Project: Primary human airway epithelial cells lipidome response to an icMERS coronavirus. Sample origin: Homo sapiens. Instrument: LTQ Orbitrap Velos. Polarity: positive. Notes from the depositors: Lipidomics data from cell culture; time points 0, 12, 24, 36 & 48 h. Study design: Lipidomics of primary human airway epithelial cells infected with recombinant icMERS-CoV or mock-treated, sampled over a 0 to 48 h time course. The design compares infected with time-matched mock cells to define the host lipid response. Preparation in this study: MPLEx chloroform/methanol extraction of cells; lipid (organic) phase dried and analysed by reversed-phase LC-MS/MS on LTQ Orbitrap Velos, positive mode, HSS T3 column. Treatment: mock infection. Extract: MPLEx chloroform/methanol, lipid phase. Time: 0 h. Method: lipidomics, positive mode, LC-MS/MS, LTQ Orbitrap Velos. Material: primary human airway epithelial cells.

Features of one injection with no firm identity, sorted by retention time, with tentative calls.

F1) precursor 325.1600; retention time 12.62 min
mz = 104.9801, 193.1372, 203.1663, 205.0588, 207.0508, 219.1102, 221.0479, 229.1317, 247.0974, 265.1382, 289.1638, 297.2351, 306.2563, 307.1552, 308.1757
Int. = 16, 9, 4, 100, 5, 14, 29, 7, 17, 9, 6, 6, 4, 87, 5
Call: The ion is C24H21O+. A better scan would help confirm this. Some main peaks are unassigned, so the spectrum may be mixed.

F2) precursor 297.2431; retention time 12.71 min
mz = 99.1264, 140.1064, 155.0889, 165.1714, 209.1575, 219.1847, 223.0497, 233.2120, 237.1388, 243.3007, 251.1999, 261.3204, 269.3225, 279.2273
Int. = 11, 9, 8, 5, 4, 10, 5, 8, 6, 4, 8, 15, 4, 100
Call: Best ion formula, uncertain: C18H33O3+. Some main peaks are unassigned, so the spectrum may be mixed.

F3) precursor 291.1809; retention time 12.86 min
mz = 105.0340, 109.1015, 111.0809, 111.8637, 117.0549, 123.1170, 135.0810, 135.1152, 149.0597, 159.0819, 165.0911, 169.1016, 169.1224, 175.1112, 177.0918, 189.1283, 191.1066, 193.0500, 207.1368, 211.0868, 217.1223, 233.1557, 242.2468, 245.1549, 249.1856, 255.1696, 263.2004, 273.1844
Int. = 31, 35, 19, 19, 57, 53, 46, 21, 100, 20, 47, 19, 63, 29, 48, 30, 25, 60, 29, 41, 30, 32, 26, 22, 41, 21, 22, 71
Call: Small ions: 123.1170 C9H15+, 117.0549 C5H9O3+, 111.0809 C7H11O+, 109.1015 C8H13+. Formula: undetermined. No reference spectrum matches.

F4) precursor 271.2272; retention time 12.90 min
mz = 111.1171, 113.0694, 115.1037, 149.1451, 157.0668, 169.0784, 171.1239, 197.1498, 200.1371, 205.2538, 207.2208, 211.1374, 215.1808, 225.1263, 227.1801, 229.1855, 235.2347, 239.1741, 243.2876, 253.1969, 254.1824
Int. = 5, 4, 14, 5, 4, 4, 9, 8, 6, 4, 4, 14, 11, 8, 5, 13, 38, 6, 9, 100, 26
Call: Best ion formula, uncertain: C16H31O3+. Another ion of the same compound would help confirm this. Some main peaks are unassigned, so the spectrum may be mixed.

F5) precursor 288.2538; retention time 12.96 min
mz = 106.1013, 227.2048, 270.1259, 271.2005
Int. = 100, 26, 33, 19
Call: Best ion formula, uncertain: C16H34NO3+. Some main peaks are unassigned, so the spectrum may be mixed.

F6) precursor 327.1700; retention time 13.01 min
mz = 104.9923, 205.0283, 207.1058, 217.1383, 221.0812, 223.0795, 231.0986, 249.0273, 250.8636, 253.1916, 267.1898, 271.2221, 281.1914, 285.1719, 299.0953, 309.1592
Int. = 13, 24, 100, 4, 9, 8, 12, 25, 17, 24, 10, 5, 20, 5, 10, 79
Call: Best ion formula, uncertain: C19H23N2O3+.
Peak formulas, by exact mass: 207.1058 C15H13N+• | 309.1592 C19H21N2O2+

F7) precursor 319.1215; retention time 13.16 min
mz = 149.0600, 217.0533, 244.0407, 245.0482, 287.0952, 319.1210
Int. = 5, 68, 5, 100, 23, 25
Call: Neutral losses: CH4O to 287.0952. Formula candidates: C17H20ClN2O2+ 0.52; C14H23O6S+ 0.27. If right, neutral C17H19ClN2O2, [M+H]+. Assuming C17H20ClN2O2+: fragment formulas: 287.0952 C16H16ClN2O+, 245.0482 C13H10ClN2O+, 217.0533 C12H10ClN2+, 149.0600 C9H9O2+. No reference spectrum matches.

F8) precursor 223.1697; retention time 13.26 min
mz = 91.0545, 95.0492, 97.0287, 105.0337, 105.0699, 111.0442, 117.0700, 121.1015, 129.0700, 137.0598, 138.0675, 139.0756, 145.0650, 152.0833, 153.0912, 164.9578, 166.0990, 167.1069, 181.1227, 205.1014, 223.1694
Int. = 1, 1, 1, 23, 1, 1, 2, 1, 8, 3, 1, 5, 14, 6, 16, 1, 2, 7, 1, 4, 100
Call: Best ion formula, uncertain: C14H23O2+. This spectrum alone may not be enough to confirm it.
Peak formulas, by exact mass: 91.0545 C7H7+ | 95.0492 C6H7O+ | 97.0287 C5H5O2+ | 105.0337 C7H5O+ | 105.0699 C8H9+ | 111.0442 C6H7O2+ | 117.0700 C9H9+ | 121.1015 C9H13+ | 137.0598 C8H9O2+ | 139.0756 C8H11O2+ | 152.0833 C9H12O2+• | 153.0912 C9H13O2+ | 167.1069 C10H15O2+ | 181.1227 C11H17O2+ | 223.1694 C14H23O2+ (precursor)

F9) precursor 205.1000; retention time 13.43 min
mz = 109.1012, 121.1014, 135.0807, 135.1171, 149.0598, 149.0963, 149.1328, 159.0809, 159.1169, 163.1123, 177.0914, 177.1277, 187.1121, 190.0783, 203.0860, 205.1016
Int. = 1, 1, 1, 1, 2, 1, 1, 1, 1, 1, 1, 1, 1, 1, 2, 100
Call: Small ions: 109.1012 C8H13+. Formula: undetermined. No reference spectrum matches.

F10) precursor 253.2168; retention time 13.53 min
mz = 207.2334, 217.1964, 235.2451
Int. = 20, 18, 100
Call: The ion is C16H29O2+. A better scan would help confirm this. Some main peaks are unassigned, so the spectrum may be mixed.

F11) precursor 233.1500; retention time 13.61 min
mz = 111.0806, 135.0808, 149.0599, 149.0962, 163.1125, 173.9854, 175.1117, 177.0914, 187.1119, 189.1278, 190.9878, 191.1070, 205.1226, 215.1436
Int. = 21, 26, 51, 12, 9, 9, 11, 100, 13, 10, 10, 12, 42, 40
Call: Formula: undetermined. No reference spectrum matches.

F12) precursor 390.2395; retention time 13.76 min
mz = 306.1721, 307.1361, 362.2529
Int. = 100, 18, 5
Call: Formula: undetermined. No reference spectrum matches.

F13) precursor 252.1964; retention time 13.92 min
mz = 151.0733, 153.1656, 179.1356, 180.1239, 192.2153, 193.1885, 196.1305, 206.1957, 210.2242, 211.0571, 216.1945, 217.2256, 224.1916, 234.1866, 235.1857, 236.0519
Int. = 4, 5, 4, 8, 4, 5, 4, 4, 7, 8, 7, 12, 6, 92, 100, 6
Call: Best ion formula, uncertain: C15H26NO2+. Some main peaks are unassigned, so the spectrum may be mixed.

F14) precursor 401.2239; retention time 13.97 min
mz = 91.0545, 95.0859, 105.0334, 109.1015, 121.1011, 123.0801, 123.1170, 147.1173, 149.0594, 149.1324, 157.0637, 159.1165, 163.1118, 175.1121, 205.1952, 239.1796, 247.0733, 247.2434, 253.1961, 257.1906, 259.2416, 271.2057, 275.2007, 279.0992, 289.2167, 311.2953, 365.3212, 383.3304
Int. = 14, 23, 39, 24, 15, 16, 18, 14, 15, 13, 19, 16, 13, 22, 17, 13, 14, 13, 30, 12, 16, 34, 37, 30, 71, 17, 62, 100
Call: Small ions: 159.1165 C12H15+, 149.1324 C11H17+, 147.1173 C11H15+, 123.1170 C9H15+, 121.1011 C9H13+, 109.1015 C8H13+, 95.0859 C7H11+, 91.0545 C7H7+. Formula: undetermined. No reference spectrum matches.

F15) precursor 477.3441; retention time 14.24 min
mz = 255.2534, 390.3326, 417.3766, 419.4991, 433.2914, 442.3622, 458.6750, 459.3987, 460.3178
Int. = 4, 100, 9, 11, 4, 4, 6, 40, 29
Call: Best ion formula, uncertain: C26H45N4O4+.
